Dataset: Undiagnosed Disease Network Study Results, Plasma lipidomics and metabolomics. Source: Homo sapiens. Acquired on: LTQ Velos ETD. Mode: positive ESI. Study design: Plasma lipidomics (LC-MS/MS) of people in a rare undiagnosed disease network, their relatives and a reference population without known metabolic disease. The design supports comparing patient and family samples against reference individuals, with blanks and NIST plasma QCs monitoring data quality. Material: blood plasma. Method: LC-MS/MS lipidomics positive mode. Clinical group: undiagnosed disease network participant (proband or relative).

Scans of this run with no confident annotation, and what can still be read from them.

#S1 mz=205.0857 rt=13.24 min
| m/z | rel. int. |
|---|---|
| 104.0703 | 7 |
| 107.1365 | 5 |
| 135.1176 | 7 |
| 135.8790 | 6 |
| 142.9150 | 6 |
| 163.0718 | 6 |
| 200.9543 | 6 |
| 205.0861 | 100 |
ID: The ion is C12H13O3+. This scan alone may not settle the call.

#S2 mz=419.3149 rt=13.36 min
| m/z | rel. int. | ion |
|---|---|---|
| 95.0857 | 3 |  |
| 109.1009 | 3 |  |
| 114.9519 | 2 |  |
| 123.1171 | 4 | C9H15+ |
| 135.1171 | 2 |  |
| 137.0567 | 3 |  |
| 137.1340 | 2 |  |
| 149.0233 | 100 | C8H5O3+ |
| 167.0340 | 3 |  |
| 197.0762 | 3 |  |
| 307.2612 | 2 |  |
ID: [M+H]+ of C26H42O4; a weak lead is Diisononyl phthalate, CC(C)CCCCCCOC(=O)c1ccccc1C(=O)OCCCCCCC(C)C or something close to it.
Possible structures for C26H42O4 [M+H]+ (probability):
  Diisononyl phthalate, CC(C)CCCCCCOC(=O)c1ccccc1C(=O)OCCCCCCC(C)C (0.50)
  2-(16-methylheptadecoxycarbonyl)benzoic acid, CC(C)CCCCCCCCCCCCCCCOC(=O)c1ccccc1C(=O)O (0.05)
  Octyl decyl phthalate, CCCCCCCCCCOC(=O)c1ccccc1C(=O)OCCCCCCCC (0.03)
  not listed (0.42)

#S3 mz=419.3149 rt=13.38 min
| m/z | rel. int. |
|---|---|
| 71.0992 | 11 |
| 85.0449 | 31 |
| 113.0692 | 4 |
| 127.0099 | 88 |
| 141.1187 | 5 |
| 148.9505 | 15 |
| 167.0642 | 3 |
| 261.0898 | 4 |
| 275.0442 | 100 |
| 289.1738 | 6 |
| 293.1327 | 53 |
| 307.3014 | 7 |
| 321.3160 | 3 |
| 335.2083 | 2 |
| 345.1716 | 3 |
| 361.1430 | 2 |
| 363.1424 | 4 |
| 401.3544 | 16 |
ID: The ion is C26H43O4+. This scan alone may not settle the call. Much of the strong signal is not assigned to this ion.

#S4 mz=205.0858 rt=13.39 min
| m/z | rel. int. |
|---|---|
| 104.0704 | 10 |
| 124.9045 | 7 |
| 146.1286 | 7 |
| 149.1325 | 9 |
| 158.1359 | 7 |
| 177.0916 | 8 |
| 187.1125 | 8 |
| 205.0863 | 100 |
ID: The ion is C12H13O3+. This scan alone may not settle the call.

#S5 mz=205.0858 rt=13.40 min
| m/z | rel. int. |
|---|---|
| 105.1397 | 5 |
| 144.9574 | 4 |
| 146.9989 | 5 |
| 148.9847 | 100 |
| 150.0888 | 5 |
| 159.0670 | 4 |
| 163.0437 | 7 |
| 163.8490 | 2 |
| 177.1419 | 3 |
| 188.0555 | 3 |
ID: The ion is C12H13O3+. This scan alone may not settle the call. Much of the strong signal is not assigned to this ion.

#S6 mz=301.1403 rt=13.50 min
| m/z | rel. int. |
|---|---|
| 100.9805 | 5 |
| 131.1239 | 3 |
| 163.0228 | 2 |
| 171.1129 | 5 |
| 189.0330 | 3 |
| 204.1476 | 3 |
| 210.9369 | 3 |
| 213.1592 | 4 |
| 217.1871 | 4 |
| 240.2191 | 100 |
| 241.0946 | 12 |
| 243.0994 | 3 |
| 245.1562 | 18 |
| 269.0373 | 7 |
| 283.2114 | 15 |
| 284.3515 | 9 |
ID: The ion is C16H22NaO4+. Another ion of the same compound would help confirm this.

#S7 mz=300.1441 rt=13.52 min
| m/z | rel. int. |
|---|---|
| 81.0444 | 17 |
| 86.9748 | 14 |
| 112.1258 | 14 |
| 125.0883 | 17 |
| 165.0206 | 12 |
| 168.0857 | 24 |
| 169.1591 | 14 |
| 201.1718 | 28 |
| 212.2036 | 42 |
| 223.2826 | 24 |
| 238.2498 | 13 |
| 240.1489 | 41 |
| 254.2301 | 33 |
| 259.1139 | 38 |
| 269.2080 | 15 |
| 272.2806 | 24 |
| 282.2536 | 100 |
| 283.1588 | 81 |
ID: Low-mass fragments fit 169.1591 C11H21O+, 81.0444 C4H5N2+.

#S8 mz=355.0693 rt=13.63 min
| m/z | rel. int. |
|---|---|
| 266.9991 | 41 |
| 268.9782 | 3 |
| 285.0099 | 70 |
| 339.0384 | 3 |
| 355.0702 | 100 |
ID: Likely siloxane background ion.

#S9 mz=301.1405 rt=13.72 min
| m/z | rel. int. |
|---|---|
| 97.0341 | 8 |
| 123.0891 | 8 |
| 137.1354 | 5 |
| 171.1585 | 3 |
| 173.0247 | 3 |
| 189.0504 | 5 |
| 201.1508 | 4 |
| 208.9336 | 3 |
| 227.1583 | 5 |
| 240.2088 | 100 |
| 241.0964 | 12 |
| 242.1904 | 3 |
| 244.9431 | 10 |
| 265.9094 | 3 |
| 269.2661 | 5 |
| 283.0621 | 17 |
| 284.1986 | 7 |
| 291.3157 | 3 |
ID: Ion formula probably C16H22NaO4+. This scan alone may not settle the call.

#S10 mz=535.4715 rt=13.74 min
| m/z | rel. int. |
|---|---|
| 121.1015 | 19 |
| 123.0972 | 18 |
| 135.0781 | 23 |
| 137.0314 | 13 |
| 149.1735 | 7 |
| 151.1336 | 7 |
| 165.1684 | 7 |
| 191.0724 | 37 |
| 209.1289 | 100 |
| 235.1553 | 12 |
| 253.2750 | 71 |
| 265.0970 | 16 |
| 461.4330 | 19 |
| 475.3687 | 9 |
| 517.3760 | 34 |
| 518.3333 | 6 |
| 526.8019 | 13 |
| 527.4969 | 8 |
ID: The ion is C34H63O4+. This scan alone may not settle the call. Much of the strong signal is not assigned to this ion.

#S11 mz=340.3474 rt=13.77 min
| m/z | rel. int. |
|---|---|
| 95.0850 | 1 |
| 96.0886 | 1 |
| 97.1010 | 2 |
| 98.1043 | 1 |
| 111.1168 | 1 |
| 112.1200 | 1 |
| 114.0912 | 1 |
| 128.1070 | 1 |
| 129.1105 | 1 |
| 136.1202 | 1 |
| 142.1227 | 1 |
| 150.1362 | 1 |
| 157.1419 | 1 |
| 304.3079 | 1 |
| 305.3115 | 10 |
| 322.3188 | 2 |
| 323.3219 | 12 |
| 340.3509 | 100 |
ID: Ion formula probably C22H44NO+. The selected precursor is its M+2 isotope peak.

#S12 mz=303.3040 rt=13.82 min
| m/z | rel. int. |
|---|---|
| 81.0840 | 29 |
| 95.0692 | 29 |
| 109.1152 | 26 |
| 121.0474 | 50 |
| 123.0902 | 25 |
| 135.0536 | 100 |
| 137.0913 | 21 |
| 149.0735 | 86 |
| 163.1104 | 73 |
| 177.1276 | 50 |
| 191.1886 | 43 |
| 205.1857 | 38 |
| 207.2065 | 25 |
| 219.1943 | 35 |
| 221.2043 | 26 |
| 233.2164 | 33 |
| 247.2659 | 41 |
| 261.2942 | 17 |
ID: The ion is C22H39+. This scan alone may not settle the call. Much of the strong signal is not assigned to this ion.

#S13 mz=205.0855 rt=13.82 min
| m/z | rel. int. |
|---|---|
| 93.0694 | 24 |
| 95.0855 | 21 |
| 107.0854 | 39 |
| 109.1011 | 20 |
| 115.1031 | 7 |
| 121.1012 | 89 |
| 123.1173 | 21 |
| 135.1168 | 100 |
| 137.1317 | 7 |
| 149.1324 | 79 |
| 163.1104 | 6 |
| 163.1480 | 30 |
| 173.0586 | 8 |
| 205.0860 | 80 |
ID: The ion is C12H13O3+.

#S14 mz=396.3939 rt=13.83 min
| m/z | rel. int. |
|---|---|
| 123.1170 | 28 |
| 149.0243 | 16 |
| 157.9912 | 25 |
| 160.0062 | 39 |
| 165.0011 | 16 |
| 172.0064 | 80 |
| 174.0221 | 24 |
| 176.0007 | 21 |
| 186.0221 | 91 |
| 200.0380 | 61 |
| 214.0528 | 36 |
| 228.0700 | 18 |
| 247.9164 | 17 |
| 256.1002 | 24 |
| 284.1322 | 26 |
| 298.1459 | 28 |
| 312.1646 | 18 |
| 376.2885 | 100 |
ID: Low-mass fragments fit 123.1170 C9H15+.

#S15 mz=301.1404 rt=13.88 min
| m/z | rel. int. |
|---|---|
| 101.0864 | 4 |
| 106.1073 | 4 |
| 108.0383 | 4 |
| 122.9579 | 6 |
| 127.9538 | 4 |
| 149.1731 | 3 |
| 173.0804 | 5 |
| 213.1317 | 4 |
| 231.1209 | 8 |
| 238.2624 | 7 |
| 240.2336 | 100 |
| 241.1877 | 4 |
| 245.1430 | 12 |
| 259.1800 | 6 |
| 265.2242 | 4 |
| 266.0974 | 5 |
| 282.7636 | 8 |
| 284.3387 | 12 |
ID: Ion formula probably C16H22NaO4+. This scan alone may not settle the call.

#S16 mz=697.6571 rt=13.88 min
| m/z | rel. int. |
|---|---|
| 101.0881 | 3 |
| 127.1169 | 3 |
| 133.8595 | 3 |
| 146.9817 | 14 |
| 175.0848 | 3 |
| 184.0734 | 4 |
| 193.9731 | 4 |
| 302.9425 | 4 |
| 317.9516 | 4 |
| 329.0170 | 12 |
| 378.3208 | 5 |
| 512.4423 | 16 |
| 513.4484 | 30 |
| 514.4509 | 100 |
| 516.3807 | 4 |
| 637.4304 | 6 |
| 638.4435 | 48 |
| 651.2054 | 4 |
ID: The ion is C44H86N2NaO2+. Another ion of the same compound would help confirm this.

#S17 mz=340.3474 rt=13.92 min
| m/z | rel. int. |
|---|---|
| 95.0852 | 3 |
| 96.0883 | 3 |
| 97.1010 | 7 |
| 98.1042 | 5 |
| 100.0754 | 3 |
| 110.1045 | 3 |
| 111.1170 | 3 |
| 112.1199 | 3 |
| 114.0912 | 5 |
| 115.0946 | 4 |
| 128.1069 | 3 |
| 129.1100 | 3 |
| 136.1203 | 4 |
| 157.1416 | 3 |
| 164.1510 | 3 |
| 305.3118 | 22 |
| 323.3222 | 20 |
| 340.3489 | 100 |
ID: Mass differences fit NH3 to 323.3222, H2O + NH3 to 305.3118. Low-mass fragments fit 128.1069 C7H14NO+, 114.0912 C6H12NO+, 111.1170 C8H15+, 100.0754 C5H10NO+, 97.1010 C7H13+, 95.0852 C7H11+.

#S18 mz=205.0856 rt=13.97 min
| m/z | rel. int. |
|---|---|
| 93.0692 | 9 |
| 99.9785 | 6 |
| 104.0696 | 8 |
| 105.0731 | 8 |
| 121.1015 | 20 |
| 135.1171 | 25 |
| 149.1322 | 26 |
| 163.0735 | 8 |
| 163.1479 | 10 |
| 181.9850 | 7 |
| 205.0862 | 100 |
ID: The ion is C12H13O3+. This scan alone may not settle the call.

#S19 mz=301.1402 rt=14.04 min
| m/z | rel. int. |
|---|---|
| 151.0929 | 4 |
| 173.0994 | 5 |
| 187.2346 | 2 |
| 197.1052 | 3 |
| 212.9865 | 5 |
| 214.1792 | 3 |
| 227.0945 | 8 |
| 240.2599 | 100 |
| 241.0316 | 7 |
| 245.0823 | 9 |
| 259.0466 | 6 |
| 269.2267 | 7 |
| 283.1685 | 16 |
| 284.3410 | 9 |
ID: The ion is C16H22NaO4+. Another ion of the same compound would help confirm this.

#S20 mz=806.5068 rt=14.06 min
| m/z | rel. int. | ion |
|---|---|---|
| 152.0068 | 5 | C3H3N3NaO3+ |
| 219.1744 | 4 | C15H23O+ |
| 241.1565 | 4 | C15H22NaO+ |
| 370.1738 | 20 | C18H25N3NaO4+ |
| 588.3413 | 15 |  |
| 806.5089 | 100 | C48H69N3NaO6+ precursor |
ID: [M+Na]+ of C48H69N3O6; a weak lead is CC(C)Cc1cc(Cn2c(=O)n(Cc3cc(CC(C)C)c(O)c(C(C)(C)C)c3)c(=O)n(Cc3cc(CC(C)C)c(O)c(C(C)(C)C)c3)c2=O)cc(C(C)(C)C)c1O or something close to it. Class: Benzene and substituted derivatives.
Possible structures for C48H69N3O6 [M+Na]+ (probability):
  Irganox 3114, CC(C)(C)c1cc(Cn2c(=O)n(Cc3cc(C(C)(C)C)c(O)c(C(C)(C)C)c3)c(=O)n(Cc3cc(C(C)(C)C)c(O)c(C(C)(C)C)c3)c2=O)cc(C(C)(C)C)c1O (0.30)
  CC(C)Cc1cc(Cn2c(=O)n(Cc3cc(CC(C)C)c(O)c(C(C)(C)C)c3)c(=O)n(Cc3cc(CC(C)C)c(O)c(C(C)(C)C)c3)c2=O)cc(C(C)(C)C)c1O (0.03)
  not listed (0.67)

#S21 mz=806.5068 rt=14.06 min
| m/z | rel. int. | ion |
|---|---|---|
| 241.1259 | 9 |  |
| 370.1578 | 52 |  |
| 588.3170 | 100 | C33H45N2NaO6+• |
| 589.3492 | 4 | C35H50NaO6+ |
ID: C48H69N3NaO6+; most likely C48H69N3O6 as [M+Na]+. No structure assigned. This scan alone may not settle the call.
Possible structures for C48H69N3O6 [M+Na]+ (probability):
  Irganox 3114, CC(C)(C)c1cc(Cn2c(=O)n(Cc3cc(C(C)(C)C)c(O)c(C(C)(C)C)c3)c(=O)n(Cc3cc(C(C)(C)C)c(O)c(C(C)(C)C)c3)c2=O)cc(C(C)(C)C)c1O (0.30)
  not listed (0.70)

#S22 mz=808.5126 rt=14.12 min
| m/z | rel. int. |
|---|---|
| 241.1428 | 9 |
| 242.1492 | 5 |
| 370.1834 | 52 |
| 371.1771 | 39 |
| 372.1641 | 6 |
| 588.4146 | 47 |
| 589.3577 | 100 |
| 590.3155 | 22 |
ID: Ion formula probably C48H69N3NaO6+. The selected precursor is its M+2 isotope peak.

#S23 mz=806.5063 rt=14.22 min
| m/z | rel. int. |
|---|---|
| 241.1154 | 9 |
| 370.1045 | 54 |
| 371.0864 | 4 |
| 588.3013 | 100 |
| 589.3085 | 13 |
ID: Ion formula probably C48H69N3NaO6+. This scan alone may not settle the call.

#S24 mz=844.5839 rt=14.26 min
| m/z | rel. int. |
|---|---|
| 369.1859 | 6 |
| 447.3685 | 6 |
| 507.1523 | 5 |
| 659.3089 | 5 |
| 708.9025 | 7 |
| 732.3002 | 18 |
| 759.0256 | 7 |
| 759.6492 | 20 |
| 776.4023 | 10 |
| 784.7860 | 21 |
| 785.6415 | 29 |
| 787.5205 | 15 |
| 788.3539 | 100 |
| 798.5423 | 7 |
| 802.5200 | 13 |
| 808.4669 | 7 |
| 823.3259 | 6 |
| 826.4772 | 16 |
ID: Ion formula probably C49H83NO8P+. Much of the strong signal is not assigned to this ion.

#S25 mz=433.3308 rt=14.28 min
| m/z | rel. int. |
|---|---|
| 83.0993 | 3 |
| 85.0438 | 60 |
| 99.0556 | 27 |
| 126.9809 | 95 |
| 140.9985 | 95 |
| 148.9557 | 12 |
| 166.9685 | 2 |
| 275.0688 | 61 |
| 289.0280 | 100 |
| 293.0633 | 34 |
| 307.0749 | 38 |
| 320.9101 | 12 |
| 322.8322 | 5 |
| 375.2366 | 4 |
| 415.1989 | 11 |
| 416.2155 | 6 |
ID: Ion formula probably C27H45O4+. This scan alone may not settle the call. Much of the strong signal is not assigned to this ion.
